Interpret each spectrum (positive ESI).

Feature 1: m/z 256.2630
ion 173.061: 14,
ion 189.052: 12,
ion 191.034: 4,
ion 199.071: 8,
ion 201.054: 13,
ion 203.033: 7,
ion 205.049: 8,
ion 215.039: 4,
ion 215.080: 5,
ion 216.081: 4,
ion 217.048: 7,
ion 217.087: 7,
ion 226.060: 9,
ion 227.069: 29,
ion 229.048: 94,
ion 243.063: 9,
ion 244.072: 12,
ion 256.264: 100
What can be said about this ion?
Best ion formula, uncertain: C16H34NO+. This spectrum alone may not be enough to confirm it. Much of the strong signal is not assigned to this ion. Observed at 9.1 min.

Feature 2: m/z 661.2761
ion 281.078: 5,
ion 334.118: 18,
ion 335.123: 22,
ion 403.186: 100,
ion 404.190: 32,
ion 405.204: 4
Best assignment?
Ion C39H42NaO8+, likely [M+Na]+ of C39H42O8; structure open. This scan alone may not settle the call. Estimated probability 0.77. Observed at 9.2 min.
Peaks:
  334.118 C21H18O4+•
  335.123 C19H20NaO4+

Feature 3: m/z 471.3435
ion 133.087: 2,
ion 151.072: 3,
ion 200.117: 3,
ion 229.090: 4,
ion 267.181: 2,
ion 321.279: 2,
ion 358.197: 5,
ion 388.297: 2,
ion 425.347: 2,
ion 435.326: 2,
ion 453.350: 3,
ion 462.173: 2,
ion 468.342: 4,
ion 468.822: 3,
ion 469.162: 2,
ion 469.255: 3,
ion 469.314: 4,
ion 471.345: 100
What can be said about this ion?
Best ion formula, uncertain: C30H47O4+. This scan alone may not settle the call. Observed at 9.0 min.

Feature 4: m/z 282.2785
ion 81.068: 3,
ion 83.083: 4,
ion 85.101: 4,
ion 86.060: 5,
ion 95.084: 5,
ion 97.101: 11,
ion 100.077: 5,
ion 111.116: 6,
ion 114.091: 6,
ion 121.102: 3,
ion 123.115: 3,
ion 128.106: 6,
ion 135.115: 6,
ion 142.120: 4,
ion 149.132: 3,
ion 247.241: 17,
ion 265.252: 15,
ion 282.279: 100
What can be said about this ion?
A weak lead: FA 18:1 amide, C18H35NO, [M+H]+. Estimated probability 0.52. Observed at 9.3 min.
Peaks:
  85.101 C6H13+
  86.060 C4H8NO+
  95.084 C7H11+
  97.101 C7H13+
  111.116 C8H15+
  114.091 C6H12NO+
  123.115 C9H15+
  128.106 C7H14NO+
  149.132 C11H17+
  247.241 C18H31+ (H2O + NH3 lost)
  265.252 C18H33O+ (NH3 lost)
  282.279 C18H36NO+ precursor

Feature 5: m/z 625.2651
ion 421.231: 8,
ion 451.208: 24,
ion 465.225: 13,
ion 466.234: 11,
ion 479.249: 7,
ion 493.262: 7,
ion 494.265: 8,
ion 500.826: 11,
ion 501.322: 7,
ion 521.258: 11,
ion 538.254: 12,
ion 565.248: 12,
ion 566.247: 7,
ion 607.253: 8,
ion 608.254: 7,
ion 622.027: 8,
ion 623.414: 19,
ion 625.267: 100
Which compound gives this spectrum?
Best ion formula, uncertain: C35H37N4O7+. Estimated probability 0.59. Observed at 9.4 min.
Peaks:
  493.262 C33H35NO3+•
  494.265 C33H36NO3+
  607.253 C35H35N4O6+ (H2O lost)
  625.267 C35H37N4O7+ precursor

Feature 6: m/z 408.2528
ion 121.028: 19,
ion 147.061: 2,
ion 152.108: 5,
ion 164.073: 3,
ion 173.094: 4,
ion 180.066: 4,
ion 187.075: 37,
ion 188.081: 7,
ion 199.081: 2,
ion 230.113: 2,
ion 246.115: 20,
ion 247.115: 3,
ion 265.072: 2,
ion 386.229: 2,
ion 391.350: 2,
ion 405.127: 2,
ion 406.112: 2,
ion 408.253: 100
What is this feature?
Best ion formula, uncertain: C26H34NO3+. This scan alone may not settle the call. Estimated probability 0.78. Observed at 9.1 min.
Peaks:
  121.028 C7H5O2+
  173.094 C12H13O+
  187.075 C12H11O2+
  408.253 C26H34NO3+ precursor

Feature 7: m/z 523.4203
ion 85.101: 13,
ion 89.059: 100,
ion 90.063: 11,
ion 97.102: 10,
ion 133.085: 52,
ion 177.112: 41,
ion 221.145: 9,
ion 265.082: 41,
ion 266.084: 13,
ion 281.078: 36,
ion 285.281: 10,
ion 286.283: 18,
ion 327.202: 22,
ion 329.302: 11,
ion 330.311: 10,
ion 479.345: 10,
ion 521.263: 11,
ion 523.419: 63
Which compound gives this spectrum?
Ion C28H59O8+, likely [M+H]+ of C28H58O8; structure open. Likely class: Organooxygen compounds. Estimated probability 0.78. Observed at 9.4 min.
Possible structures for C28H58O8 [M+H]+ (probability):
  CCCCCCCCCCCCCCOCCOCCOCCOCCOCCOCCOCCO: 35%
  CC(C)(C)OCCCCCCCCCCCCOCCOCCOCCOCCOCCOCCO: 3%
  other: 62%
Peaks:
  85.101 C6H13+
  327.202 C14H31O8+
  329.302 C20H41O3+
  523.419 C28H59O8+ precursor

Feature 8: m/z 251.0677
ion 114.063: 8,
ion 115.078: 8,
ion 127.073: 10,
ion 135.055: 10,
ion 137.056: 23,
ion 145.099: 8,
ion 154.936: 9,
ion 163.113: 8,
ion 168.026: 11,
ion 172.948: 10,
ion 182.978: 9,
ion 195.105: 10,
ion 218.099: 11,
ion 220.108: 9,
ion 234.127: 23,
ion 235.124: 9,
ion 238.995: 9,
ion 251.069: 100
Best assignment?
No annotation. Observed at 8.9 min.

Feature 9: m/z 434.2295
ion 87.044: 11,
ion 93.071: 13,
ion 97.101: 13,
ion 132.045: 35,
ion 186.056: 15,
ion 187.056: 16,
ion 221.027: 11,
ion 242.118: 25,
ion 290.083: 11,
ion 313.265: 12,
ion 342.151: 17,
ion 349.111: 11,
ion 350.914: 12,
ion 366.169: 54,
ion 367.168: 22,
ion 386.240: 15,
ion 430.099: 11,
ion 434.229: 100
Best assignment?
Best ion formula, uncertain: C23H28N7O2+. Observed at 9.2 min.

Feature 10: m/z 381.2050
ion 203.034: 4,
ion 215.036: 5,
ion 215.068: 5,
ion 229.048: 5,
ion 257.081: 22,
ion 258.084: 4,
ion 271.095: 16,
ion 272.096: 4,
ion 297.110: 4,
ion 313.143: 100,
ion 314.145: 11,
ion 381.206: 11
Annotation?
Ion C24H29O4+, likely [M+H]+ of C24H28O4; structure open. Likely class: Coumarins and derivatives. Estimated probability 0.86. Observed at 9.4 min.
Possible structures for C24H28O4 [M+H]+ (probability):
  Ponfolin, C=CC(C)(C)Oc1c2c(c(C(C)(C)C=C)c3oc(=O)ccc13)OC(C)(C)C=C2: 48%
  Clausarin, C=CC(C)(C)c1cc2c(O)c3c(c(C(C)(C)C=C)c2oc1=O)OC(C)(C)C=C3: 6%
  other: 46%
Peaks:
  203.034 C11H7O4+
  215.068 C13H11O3+
  229.048 C13H9O4+
  257.081 C15H13O4+
  271.095 C16H15O4+
  297.110 C18H17O4+ (C6H12 lost)
  313.143 C19H21O4+ (C5H8 lost)
  381.206 C24H29O4+ precursor

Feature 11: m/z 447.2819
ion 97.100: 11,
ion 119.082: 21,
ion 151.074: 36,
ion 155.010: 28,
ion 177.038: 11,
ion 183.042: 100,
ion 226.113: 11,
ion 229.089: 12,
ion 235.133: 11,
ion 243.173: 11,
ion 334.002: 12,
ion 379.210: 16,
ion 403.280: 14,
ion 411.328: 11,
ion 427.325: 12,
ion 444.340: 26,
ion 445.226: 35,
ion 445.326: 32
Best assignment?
Best ion formula, uncertain: C25H39N2O5+. This scan alone may not settle the call. Observed at 8.9 min.

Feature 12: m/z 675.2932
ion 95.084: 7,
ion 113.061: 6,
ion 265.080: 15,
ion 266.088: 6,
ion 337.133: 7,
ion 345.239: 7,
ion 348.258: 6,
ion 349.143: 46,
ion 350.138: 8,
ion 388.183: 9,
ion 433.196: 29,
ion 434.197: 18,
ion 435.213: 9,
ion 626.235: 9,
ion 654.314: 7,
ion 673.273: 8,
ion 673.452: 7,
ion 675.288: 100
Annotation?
Best ion formula, uncertain: C40H44NaO8+. This scan alone may not settle the call. Estimated probability 0.74. Observed at 9.0 min.
Peaks:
  95.084 C7H11+
  349.143 C22H21O4+
  675.288 C40H44NaO8+ precursor

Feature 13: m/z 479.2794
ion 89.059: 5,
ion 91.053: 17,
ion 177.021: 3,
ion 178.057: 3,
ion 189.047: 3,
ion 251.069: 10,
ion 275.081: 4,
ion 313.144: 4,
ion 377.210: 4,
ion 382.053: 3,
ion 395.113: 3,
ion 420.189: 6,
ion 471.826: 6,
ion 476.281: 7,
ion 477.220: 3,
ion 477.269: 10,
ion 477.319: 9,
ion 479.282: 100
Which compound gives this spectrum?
Fragments with one fitting formula: 91.053 C7H7+, 89.059 C4H9O2+. Observed at 9.2 min.

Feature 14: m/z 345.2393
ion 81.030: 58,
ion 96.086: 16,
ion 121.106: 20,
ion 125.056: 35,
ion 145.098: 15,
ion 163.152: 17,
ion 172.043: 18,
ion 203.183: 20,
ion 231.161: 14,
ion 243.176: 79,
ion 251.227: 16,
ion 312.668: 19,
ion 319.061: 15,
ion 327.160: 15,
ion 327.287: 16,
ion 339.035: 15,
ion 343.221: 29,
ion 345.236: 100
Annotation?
Best ion formula, uncertain: C20H34NaO3+. This scan alone may not settle the call. Much of the strong signal is not assigned to this ion. Observed at 9.0 min.

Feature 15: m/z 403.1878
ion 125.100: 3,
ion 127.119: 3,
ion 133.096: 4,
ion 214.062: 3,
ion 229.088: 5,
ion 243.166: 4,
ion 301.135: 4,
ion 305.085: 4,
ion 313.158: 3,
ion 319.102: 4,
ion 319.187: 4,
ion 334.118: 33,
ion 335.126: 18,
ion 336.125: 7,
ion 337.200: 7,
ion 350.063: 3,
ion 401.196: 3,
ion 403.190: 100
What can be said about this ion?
Fragments with one fitting formula: 133.096 C5H13N2O2+. Observed at 9.4 min.

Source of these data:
Sample origin: Citrus sinensis
Acquired on: maXis 4G
Preparation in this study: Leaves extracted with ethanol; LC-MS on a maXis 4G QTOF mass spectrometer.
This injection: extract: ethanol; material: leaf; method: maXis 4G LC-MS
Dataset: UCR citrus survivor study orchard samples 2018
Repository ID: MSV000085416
